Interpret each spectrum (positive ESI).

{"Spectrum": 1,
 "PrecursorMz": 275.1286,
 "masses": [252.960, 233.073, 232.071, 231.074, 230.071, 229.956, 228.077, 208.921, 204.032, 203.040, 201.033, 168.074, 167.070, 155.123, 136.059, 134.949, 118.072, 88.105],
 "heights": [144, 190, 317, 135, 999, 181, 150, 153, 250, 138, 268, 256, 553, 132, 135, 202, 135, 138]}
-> [M+H]+ of C16H19ClN2; best candidate, uncertain: chlorpheniramine, CN(C)CCC(c1ccc(Cl)cc1)c1ccccn1. Some main peaks are unassigned, so the spectrum may be mixed. Retention 3.0 min.

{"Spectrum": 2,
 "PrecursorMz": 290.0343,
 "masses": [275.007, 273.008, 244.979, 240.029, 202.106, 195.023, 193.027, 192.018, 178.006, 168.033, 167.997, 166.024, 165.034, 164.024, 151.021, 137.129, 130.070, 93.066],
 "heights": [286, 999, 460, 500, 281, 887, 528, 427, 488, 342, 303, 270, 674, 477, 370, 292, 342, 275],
 "annotation": ["", "C10H10ClN2O3S+", "C8H6ClN2O3S+", "", "", "", "", "", "", "", "", "", "", "", "C8H7OS+", "", "C6H12NS+", "C2H9N2O2+"]}
-> Likely Quinethazone, CCC1NC(=O)c2cc(S(N)(=O)=O)c(Cl)cc2N1 (C10H12ClN3O3S, [M+H]+). (p = 0.79). Retention 3.2 min.
Structure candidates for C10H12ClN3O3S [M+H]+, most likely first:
- Quinethazone, CCC1NC(=O)c2cc(S(N)(=O)=O)c(Cl)cc2N1 0.79
- CC1(C)NC(=O)c2cc(S(N)(=O)=O)c(Cl)cc2N1 0.13
- none of these 0.08

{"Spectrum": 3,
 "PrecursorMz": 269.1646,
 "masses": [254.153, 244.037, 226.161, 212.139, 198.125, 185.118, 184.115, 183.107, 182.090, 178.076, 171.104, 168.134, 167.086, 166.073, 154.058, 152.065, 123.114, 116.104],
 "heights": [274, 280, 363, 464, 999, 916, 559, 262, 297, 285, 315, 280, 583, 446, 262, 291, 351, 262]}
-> Best ion formula, uncertain: C17H21N2O+. Some main peaks are unassigned, so the spectrum may be mixed. Retention 3.4 min.

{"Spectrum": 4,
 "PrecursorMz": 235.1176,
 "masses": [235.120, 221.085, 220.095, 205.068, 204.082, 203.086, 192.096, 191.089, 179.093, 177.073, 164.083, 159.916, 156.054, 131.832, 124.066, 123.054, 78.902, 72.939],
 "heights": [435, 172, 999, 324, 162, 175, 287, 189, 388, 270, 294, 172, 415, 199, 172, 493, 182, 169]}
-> Best structure, with high confidence: epirizole, COc1cc(C)nc(-n2nc(C)cc2OC)n1 (C11H14N4O2, [M+H]+). Some main peaks are unassigned, so the spectrum may be mixed. Retention 3.7 min.

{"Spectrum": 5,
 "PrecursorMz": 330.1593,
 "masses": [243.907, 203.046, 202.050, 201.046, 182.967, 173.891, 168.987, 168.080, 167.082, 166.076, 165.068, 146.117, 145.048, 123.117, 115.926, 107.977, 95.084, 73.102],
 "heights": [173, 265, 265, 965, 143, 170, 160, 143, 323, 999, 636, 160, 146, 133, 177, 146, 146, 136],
 "annotation": ["", "", "", "C13H10Cl+", "", "", "", "", "", "", "C13H9+", "", "", "C9H15+", "", "", "C7H11+", "C5H13+"]}
-> [M+H]+ of C20H24ClNO; best candidate, uncertain: cloperastine, Clc1ccc(C(OCCN2CCCCC2)c2ccccc2)cc1. Class: Benzene and substituted derivatives. (p = 0.58). Retention 3.8 min.
Structure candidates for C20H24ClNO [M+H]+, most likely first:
- cloperastine, Clc1ccc(C(OCCN2CCCCC2)c2ccccc2)cc1 0.58
- none of these 0.42

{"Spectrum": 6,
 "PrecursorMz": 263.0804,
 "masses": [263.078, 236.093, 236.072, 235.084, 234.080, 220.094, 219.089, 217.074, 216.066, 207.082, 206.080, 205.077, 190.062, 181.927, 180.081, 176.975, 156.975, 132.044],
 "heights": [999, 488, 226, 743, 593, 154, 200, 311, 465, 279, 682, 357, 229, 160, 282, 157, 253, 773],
 "annotation": ["precursor", "", "C15H10NO2+", "C15H11N2O+", "", "", "C15H11N2+", "C15H9N2+", "", "", "", "C14H9N2+", "", "", "C13H10N+", "", "", "C8H6NO+"]}
-> Best ion formula, uncertain: C16H11N2O2+. (p = 0.59). Retention 5.1 min.

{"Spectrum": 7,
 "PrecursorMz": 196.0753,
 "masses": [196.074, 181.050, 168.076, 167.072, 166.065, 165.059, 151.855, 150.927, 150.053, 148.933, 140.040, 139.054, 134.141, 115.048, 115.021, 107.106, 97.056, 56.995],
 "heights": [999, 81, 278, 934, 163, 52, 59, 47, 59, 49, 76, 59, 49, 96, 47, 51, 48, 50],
 "annotation": ["precursor", "", "", "", "C12H8N+", "", "", "", "", "", "", "C11H7+", "", "", "", "", "", ""]}
-> C13H10NO+; most likely C13H9NO as [M+H]+. No structure assigned. (p = 0.80). Retention 5.2 min.
Structure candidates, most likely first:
- Acridone, O=c1c2ccccc2[nH]c2ccccc12 as [M+H]+ 0.10
- N-phenylanthranilic acid, O=C(O)c1ccccc1Nc1ccccc1 as [M+H-H2O]+ 0.04
- none of these 0.86

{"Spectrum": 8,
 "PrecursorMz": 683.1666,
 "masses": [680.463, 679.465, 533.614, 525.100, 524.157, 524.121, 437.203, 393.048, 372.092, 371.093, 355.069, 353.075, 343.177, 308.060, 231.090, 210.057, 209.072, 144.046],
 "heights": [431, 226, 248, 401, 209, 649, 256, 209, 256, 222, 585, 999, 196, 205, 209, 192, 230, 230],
 "annotation": ["", "", "", "", "", "", "", "", "", "", "", "", "", "", "", "", "", "C9H6NO+"]}
-> C32H30Cl2N8NaO4+; most likely C16H15ClN4O2 as [2M+Na]+. No structure assigned. This ion alone may not settle the call. (p = 0.85). Retention 5.2 min.

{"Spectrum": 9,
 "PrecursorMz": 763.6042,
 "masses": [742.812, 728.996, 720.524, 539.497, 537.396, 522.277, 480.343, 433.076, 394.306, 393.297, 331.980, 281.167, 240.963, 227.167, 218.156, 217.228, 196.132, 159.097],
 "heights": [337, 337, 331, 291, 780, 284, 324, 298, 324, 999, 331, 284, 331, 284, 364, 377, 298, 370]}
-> Best ion formula, uncertain: C44H84NaO8+. This ion alone may not settle the call. Some main peaks are unassigned, so the spectrum may be mixed. Retention 8.1 min.

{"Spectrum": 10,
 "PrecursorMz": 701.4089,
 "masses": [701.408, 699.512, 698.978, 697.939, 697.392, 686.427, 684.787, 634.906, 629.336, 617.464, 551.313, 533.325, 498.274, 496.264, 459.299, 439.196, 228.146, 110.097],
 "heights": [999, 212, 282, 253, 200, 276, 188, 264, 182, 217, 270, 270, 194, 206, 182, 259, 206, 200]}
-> Best ion formula, uncertain: C42H63KO4P+. This ion alone may not settle the call. Retention 8.3 min.

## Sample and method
MS platform: maXis
Dose: 10 µM
Extract: methanol
Run type: standard
Data set: NIH Pharmacologically Active Library
